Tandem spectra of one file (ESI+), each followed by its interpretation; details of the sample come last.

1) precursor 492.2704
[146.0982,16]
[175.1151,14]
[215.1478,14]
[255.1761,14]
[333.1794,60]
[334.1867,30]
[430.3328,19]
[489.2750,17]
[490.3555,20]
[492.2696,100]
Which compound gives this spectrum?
Formula: undetermined. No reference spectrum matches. Retention 273 s.

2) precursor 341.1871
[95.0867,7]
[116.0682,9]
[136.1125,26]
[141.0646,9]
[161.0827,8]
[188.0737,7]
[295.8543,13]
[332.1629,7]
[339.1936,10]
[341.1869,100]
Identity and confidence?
Ion formula probably C20H25N2O3+. This scan alone may not settle the call. Retention 183 s.

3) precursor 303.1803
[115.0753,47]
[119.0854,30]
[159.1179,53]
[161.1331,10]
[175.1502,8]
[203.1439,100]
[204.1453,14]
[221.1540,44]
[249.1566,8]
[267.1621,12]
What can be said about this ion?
Ion formula probably C15H27O6+. This scan alone may not settle the call. Retention 186 s.
Peak formulas, by exact mass: m/z 115.0753 C6H11O2+ (loss of C9H16O4) | m/z 119.0854 C9H11+ (loss of C6H16O6) | m/z 161.1331 C12H17+ (loss of C3H10O6) | m/z 203.1439 C14H19O+ (loss of CH8O5) | m/z 221.1540 C14H21O2+ (loss of CH6O4)

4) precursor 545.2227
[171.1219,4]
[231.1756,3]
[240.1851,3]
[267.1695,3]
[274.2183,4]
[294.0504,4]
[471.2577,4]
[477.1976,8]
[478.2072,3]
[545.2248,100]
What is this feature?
Formula: undetermined. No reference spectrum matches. Retention 321 s.

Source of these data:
Sample origin: Homo sapiens
Mass spectrometer: maXis impact HD
Preparation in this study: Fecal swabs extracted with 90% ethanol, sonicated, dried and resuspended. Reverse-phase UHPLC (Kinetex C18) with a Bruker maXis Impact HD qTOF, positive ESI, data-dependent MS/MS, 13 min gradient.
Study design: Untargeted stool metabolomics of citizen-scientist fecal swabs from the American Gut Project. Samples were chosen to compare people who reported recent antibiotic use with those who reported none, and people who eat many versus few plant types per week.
Extract: 90% ethanol-water
Method: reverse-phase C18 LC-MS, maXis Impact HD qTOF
Material: stool (fecal swab)
Title: American Gut Phase 1 - Metabolomics
Tags: human, stool, fecal, metabolome
Repository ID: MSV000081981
